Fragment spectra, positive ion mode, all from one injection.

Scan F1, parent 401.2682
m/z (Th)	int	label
69.070	10	C5H9+
72.081	11
81.070	24	C6H9+
83.049	9	C5H7O+
83.086	10	C6H11+
85.029	15	C4H5O2+
95.086	19	C7H11+
107.086	9	C8H11+
109.101	16	C8H13+
118.086	13
121.101	11	C9H13+
133.064	16	C9H9O+
135.117	12	C10H15+
149.132	9	C11H17+
151.076	100	C9H11O2+
152.079	9
177.092	17	C11H13O2+
191.107	71	C12H15O2+
192.110	11
205.123	27	C13H17O2+ (C10H21NaO2 lost)
283.263	9	C18H35O2+ (C5H3NaO2 lost)
401.268	16	C23H38NaO4+ (precursor)
Annotation?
Likely formula C23H38O4 ([M+Na]+, ion C23H38NaO4+). This ion alone may not settle the call. (p = 0.76). Eluted at 5.4 min.

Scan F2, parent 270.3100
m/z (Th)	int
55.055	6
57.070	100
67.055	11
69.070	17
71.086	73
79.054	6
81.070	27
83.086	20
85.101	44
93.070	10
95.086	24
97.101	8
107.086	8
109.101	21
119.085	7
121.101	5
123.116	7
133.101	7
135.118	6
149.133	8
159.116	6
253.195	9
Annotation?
By mass alone: 69.070 C5H9+, 67.055 C5H7+, 57.070 C4H9+, 55.055 C4H7+. Eluted at 5.0 min.

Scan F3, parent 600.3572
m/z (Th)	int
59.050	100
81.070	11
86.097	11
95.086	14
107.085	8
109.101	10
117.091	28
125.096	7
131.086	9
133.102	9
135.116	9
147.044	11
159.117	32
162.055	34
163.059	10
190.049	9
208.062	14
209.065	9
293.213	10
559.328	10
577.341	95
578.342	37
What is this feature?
By mass alone: 159.117 C12H15+, 133.102 C10H13+, 131.086 C10H11+, 109.101 C8H13+, 95.086 C7H11+, 86.097 C5H12N+, 81.070 C6H9+, 59.050 C3H7O+. Eluted at 4.6 min.

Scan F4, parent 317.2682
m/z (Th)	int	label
55.055	30	C4H7+
57.070	22	C4H9+
67.055	21	C5H7+
69.070	79	C5H9+
81.070	54	C6H9+
83.086	82	C6H11+
95.086	51	C7H11+
97.101	100	C7H13+
107.085	23	C8H11+
109.101	40	C8H13+
111.117	41	C8H15+
121.101	29	C9H13+ (C9H24O4 lost)
123.117	22	C9H15+ (C9H22O4 lost)
133.101	28	C10H13+ (C8H24O4 lost)
135.117	28	C10H15+ (C8H22O4 lost)
147.117	21	C11H15+ (C7H22O4 lost)
149.133	27	C11H17+ (C7H20O4 lost)
161.132	21	C12H17+ (C6H20O4 lost)
180.102	33
245.227	44	C18H29+ (H8O4 lost)
263.236	41	C18H31O+ (3 H2O lost)
281.247	33	C18H33O2+ (2 H2O lost)
What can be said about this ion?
[M+H]+ of C18H36O4; probably 9,10-Dihydroxystearic acid, CCCCCCCCC(O)C(O)CCCCCCCC(=O)O or a near isomer. Likely class: Fatty Acyls. (p = 0.83). Eluted at 4.5 min.

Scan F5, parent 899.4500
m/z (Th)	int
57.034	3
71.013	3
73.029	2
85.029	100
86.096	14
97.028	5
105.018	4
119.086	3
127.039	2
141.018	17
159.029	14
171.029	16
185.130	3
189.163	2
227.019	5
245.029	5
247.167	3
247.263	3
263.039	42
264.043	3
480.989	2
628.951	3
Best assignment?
By mass alone: 86.096 C5H12N+, 85.029 C4H5O2+. Eluted at 4.5 min.

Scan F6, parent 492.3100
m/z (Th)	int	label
58.066	100	C3H8N+
59.050	9	C3H7O+
67.055	8	C5H7+
69.070	14	C5H9+
81.070	24	C6H9+
83.086	13	C6H11+
93.070	8	C7H9+
95.086	25	C7H11+
97.101	9	C7H13+
107.086	10	C8H11+
109.101	18	C8H13+
119.086	10	C9H11+
121.101	9	C9H13+
123.117	7	C9H15+
133.101	11	C10H13+
135.117	12	C10H15+
145.102	8	C11H13+
161.132	7	C12H17+
165.091	29	C10H13O2+
189.164	7	C14H21+
263.237	10
337.275	23	C21H37O3+ (C8H6NNaO lost)
What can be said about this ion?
Ion formula probably C29H43NNaO4+. This ion alone may not settle the call. (p = 0.55). Eluted at 5.1 min.

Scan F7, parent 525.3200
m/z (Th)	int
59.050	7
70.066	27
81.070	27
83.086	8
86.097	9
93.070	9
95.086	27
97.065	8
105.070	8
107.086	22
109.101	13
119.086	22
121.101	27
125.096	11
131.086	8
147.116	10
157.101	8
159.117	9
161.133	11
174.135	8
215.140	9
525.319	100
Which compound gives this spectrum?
By mass alone: 161.133 C12H17+, 159.117 C12H15+, 157.101 C12H13+, 131.086 C10H11+, 121.101 C9H13+, 119.086 C9H11+, 109.101 C8H13+, 107.086 C8H11+, 105.070 C8H9+, 95.086 C7H11+, 93.070 C7H9+, 86.097 C5H12N+, 83.086 C6H11+, 81.070 C6H9+, 70.066 C4H8N+, 59.050 C3H7O+. Eluted at 4.0 min.

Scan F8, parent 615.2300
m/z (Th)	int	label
72.081	5	C4H10N+
86.097	2
95.086	2
107.086	2
126.022	6
140.068	7
144.102	2
145.028	30	C9H5O2+
177.055	100	C10H9O3+
178.058	11
201.055	7	C12H9O3+
256.060	4	C14H10NO4+
298.107	2
337.253	5
338.256	6
439.185	23	C24H27N2O6+ (C10H8O3 lost)
440.188	8
462.269	3
463.270	17
464.269	7
481.280	7
Identity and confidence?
Ion formula probably C34H35N2O9+. (p = 0.66). Eluted at 3.7 min.

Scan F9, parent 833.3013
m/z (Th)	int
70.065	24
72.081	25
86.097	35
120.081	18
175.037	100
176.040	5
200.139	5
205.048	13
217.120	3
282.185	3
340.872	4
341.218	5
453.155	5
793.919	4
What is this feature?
By mass alone: 120.081 C8H10N+, 86.097 C5H12N+, 72.081 C4H10N+, 70.065 C4H8N+. Eluted at 3.6 min.

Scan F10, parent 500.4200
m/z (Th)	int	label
59.061	29
81.070	52	C6H9+
89.060	29	C4H9O2+
95.086	100	C7H11+
107.085	45	C8H11+
109.101	54	C8H13+
119.086	35	C9H11+
121.101	61	C9H13+
133.101	39	C10H13+
135.117	66	C10H15+
147.117	33	C11H15+
149.133	36	C11H17+
161.133	44	C12H17+
163.148	53	C12H19+
177.164	38	C13H21+
201.164	30	C15H21+
203.179	43	C15H23+
215.180	40	C16H23+
229.195	34	C17H25+
247.206	30	C17H27O+
423.363	60
441.373	50
Annotation?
Ion formula probably C25H58NO8+. This ion alone may not settle the call. (p = 0.88). Eluted at 5.5 min.

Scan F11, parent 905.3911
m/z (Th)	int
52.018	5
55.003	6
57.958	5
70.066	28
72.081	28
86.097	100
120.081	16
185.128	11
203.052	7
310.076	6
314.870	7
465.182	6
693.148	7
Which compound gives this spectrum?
By mass alone: 120.081 C8H10N+, 86.097 C5H12N+, 72.081 C4H10N+, 70.066 C4H8N+, 52.018 C3H2N+. Eluted at 3.7 min.

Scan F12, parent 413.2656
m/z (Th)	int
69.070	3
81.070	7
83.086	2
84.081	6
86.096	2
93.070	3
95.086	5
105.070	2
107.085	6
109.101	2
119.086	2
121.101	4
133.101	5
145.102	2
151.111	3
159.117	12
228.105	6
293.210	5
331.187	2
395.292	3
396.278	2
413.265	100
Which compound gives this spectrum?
By mass alone: 159.117 C12H15+, 145.102 C11H13+, 133.101 C10H13+, 121.101 C9H13+, 119.086 C9H11+, 109.101 C8H13+, 107.085 C8H11+, 105.070 C8H9+, 95.086 C7H11+, 93.070 C7H9+, 86.096 C5H12N+, 84.081 C5H10N+, 83.086 C6H11+, 81.070 C6H9+, 69.070 C5H9+. Eluted at 3.7 min.

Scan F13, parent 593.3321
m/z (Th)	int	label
59.050	14	C3H7O+
67.055	9	C5H7+
69.070	3
71.086	6	C5H11+
81.070	9	C6H9+
93.070	3
95.085	12	C7H11+
97.102	4
107.086	4
109.101	7	C8H13+
117.091	3
121.101	6	C9H13+
124.076	4
147.117	3
159.117	3
180.102	68	C10H14NO2+
181.106	17
301.154	100	C17H21N2O3+
302.158	51
303.167	12	C12H23N4O5+
304.172	9
310.310	19
What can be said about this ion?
Ion formula probably C33H45N4O6+. Likely class: Tetrapyrroles and derivatives. (p = 0.88). Eluted at 5.4 min.

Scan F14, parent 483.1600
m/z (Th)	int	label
75.027	40
81.070	8	C6H9+
92.053	11
95.086	9	C7H11+
103.054	7	C8H7+
105.070	8	C8H9+
109.101	7	C8H13+
126.022	8
131.049	100	C9H7O+
132.053	10
133.065	8	C9H9O+
147.044	6	C9H7O2+
147.117	7	C11H15+
158.118	7
159.117	7	C12H15+
161.060	36	C10H9O2+
161.132	7	C12H17+
163.076	38	C10H11O2+
179.071	7	C10H11O3+
185.058	10	C10H10NaO2+
411.291	9
438.263	9
Identity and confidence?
Likely formula C24H28O9 ([M+Na]+, ion C24H28NaO9+). (p = 0.88). Eluted at 4.0 min.
Candidates for C24H28O9 [M+Na]+, with the chance of each: COc1cc(C(O)C(COC(C)=O)Oc2ccc(C=CCOC(C)=O)cc2OC)ccc1O 0.50; COc1cc(C(O)C(COC(C)=O)Oc2ccc(C=CCOC(C)=O)cc2)cc(OC)c1O 0.04; not listed 0.46

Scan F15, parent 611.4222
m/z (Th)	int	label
59.050	9	C3H7O+
67.055	12	C5H7+
69.070	9	C5H9+
71.086	9	C5H11+
81.070	15	C6H9+
89.060	10
93.070	13	C7H9+
95.085	15	C7H11+
97.101	4
99.080	5	C6H11O+
107.086	5	C8H11+
109.101	9	C8H13+
121.101	11	C9H13+
133.086	4
133.101	5	C10H13+
135.117	12	C10H15+
140.068	4
242.284	4
277.216	5	C18H29O2+
317.209	100
317.246	4
318.211	18
What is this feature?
Ion formula probably C36H60NaO6+. This ion alone may not settle the call. (p = 0.53). Eluted at 5.3 min.

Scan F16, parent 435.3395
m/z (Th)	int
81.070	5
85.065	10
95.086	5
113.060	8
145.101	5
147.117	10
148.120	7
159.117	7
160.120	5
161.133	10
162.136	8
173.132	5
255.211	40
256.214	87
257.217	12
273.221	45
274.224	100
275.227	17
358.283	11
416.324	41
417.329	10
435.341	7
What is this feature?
By mass alone: 173.132 C13H17+, 161.133 C12H17+, 159.117 C12H15+, 147.117 C11H15+, 95.086 C7H11+. Eluted at 5.4 min.

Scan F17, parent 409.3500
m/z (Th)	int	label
57.070	33	C4H9+
69.070	35	C5H9+
81.070	72	C6H9+
83.086	38	C6H11+
89.060	76
95.086	100	C7H11+
97.101	31	C7H13+
107.086	35	C8H11+
109.101	71	C8H13+
119.086	39	C9H11+
121.101	36	C9H13+
123.044	77
123.117	38	C9H15+
133.086	58
133.101	30	C10H13+
147.117	36	C11H15+
175.148	38	C13H19+
177.164	38	C13H21+
189.164	31	C14H21+
239.149	42
391.322	61
409.346	72	C29H45O+ (precursor)
Best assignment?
Ion formula probably C29H45O+. (p = 0.66). Eluted at 5.3 min.

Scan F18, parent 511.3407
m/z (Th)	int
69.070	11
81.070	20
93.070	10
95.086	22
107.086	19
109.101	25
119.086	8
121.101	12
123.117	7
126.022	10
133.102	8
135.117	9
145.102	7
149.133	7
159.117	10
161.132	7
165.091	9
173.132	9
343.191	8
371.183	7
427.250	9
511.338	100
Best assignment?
By mass alone: 161.132 C12H17+, 159.117 C12H15+, 149.133 C11H17+, 145.102 C11H13+, 135.117 C10H15+, 133.102 C10H13+, 123.117 C9H15+, 121.101 C9H13+, 119.086 C9H11+, 109.101 C8H13+, 107.086 C8H11+, 95.086 C7H11+, 93.070 C7H9+, 81.070 C6H9+, 69.070 C5H9+. Eluted at 4.5 min.

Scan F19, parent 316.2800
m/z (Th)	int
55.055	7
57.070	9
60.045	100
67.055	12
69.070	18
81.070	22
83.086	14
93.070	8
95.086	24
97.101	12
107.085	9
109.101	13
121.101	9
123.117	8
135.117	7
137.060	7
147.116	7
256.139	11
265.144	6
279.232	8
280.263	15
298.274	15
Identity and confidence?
By mass alone: 109.101 C8H13+, 107.085 C8H11+, 97.101 C7H13+, 95.086 C7H11+, 93.070 C7H9+, 83.086 C6H11+, 81.070 C6H9+, 69.070 C5H9+, 67.055 C5H7+, 60.045 C2H6NO+, 57.070 C4H9+, 55.055 C4H7+. Eluted at 4.7 min.

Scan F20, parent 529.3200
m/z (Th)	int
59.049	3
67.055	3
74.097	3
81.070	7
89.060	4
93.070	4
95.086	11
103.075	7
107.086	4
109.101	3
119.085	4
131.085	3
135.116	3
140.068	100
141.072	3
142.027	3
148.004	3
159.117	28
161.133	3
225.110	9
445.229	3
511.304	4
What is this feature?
By mass alone: 159.117 C12H15+, 95.086 C7H11+, 81.070 C6H9+. Eluted at 4.8 min.

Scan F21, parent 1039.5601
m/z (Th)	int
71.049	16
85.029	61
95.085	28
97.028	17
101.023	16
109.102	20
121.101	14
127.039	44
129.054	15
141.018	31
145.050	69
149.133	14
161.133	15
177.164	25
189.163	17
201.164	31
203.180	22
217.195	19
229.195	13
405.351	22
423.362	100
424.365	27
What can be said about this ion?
By mass alone: 161.133 C12H17+, 149.133 C11H17+, 121.101 C9H13+, 109.102 C8H13+, 101.023 C4H5O3+, 95.085 C7H11+, 85.029 C4H5O2+. Eluted at 4.7 min.

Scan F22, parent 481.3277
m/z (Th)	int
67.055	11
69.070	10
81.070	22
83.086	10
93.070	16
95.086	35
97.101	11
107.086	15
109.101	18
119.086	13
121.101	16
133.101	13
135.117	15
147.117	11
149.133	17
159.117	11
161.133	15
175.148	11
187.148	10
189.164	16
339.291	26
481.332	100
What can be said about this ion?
By mass alone: 161.133 C12H17+, 159.117 C12H15+, 149.133 C11H17+, 147.117 C11H15+, 135.117 C10H15+, 133.101 C10H13+, 121.101 C9H13+, 119.086 C9H11+, 109.101 C8H13+, 107.086 C8H11+, 97.101 C7H13+, 95.086 C7H11+, 93.070 C7H9+, 83.086 C6H11+, 81.070 C6H9+, 69.070 C5H9+, 67.055 C5H7+. Tentative formulas, best first: C26H45N2O6+, score 0.24. Eluted at 5.2 min.

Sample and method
Species: Mus musculus
MS platform: Q Exactive
Preparation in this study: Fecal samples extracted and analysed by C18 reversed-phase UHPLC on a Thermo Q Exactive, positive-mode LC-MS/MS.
Time: day 2 of sleep disruption
Method: C18 RP UHPLC, Q Exactive, positive mode
Material: feces
Latitude and longitude as deposited: 42.06 N, 87.67 W
Medium: regular chow diet
Strain: C57BL/6N
Treatment: sleep disruption
Study: ONR MouseStudy
MassIVE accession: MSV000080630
